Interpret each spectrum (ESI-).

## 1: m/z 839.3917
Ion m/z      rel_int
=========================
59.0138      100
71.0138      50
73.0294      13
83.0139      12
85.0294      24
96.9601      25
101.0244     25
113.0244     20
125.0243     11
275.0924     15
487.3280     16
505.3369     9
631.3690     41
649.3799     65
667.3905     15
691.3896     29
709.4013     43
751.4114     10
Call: Tentative composition C38H63O20-. Collision energy 27.5.
Peaks:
  m/z 487.3280 C26H47O8-
  m/z 275.0924 C15H15O5-
  m/z 125.0243 C6H5O3-
  m/z 113.0244 C5H5O3-
  m/z 101.0244 C4H5O3-
  m/z 85.0294 C4H5O2-
  m/z 83.0139 C4H3O2-
  m/z 73.0294 C3H5O2-
  m/z 71.0138 C3H3O2-
  m/z 59.0138 C2H3O2-

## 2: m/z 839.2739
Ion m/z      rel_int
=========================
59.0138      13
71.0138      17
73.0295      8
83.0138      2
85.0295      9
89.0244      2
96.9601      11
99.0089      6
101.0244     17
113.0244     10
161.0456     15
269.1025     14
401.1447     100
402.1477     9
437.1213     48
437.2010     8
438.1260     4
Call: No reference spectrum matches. Formula: undetermined. Low-mass fragments fit 113.0244 C5H5O3-, 101.0244 C4H5O3-, 99.0089 C4H3O3-, 85.0295 C4H5O2-, 73.0295 C3H5O2-, 71.0138 C3H3O2-, 59.0138 C2H3O2-. Collision energy 27.5.

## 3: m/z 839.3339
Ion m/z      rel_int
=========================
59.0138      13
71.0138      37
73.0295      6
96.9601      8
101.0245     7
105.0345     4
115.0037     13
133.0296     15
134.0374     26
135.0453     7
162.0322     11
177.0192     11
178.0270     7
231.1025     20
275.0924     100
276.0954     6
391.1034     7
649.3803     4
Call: Tentative composition C40H55O19-. Collision energy 27.5.
Peaks:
  m/z 391.1034 C19H19O9-
  m/z 275.0924 C15H15O5-
  m/z 231.1025 C14H15O3-
  m/z 177.0192 C9H5O4-
  m/z 162.0322 C9H6O3-•
  m/z 135.0453 C8H7O2-
  m/z 134.0374 C8H6O2-•
  m/z 133.0296 C8H5O2-
  m/z 115.0037 C4H3O4-
  m/z 101.0245 C4H5O3-
  m/z 73.0295 C3H5O2-
  m/z 71.0138 C3H3O2-
  m/z 59.0138 C2H3O2-

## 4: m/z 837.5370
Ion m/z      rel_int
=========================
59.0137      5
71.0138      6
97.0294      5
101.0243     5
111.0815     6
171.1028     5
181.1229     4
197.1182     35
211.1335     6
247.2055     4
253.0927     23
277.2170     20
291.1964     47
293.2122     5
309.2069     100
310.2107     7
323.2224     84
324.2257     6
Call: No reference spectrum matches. Formula: undetermined. Low-mass fragments fit 111.0815 C7H11O-, 71.0138 C3H3O2-. Collision energy 27.5.

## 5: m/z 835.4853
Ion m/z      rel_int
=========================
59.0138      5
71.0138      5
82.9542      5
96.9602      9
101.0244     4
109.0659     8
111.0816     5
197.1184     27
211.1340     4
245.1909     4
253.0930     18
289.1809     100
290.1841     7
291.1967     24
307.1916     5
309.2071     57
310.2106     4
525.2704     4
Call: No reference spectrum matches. Formula: undetermined. Low-mass fragments fit 111.0816 C7H11O-, 109.0659 C7H9O-, 71.0138 C3H3O2-, 59.0138 C2H3O2-. Collision energy 27.5.

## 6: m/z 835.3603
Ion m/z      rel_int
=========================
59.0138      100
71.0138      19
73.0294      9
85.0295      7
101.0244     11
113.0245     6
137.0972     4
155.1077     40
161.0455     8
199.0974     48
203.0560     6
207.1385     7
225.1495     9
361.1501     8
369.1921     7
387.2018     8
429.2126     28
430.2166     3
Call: Tentative composition C38H59O20-. Collision energy 27.5.
Peaks:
  m/z 369.1921 C19H29O7-
  m/z 225.1495 C13H21O3-
  m/z 203.0560 C8H11O6-
  m/z 199.0974 C10H15O4-
  m/z 161.0455 C6H9O5-
  m/z 155.1077 C9H15O2-
  m/z 113.0245 C5H5O3-
  m/z 101.0244 C4H5O3-
  m/z 85.0295 C4H5O2-
  m/z 73.0294 C3H5O2-
  m/z 71.0138 C3H3O2-
  m/z 59.0138 C2H3O2-

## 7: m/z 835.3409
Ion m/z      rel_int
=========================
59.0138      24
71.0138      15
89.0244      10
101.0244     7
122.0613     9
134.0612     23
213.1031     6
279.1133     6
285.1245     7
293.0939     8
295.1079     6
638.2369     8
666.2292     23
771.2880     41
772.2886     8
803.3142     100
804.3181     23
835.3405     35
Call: Tentative composition C42H51N4O14-. Collision energy 27.5.

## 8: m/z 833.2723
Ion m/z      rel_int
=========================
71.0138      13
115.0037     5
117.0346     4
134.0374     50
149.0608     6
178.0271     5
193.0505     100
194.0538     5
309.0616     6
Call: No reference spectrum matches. Formula: undetermined. Low-mass fragments fit 115.0037 C4H3O4-, 71.0138 C3H3O2-. Collision energy 27.5.

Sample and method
Source given for the study: Boehmeria nivea
Instrument: Q Exactive
Title: Reference metabolome of Boehmeria nivea, several tissues, redundant spectra removed
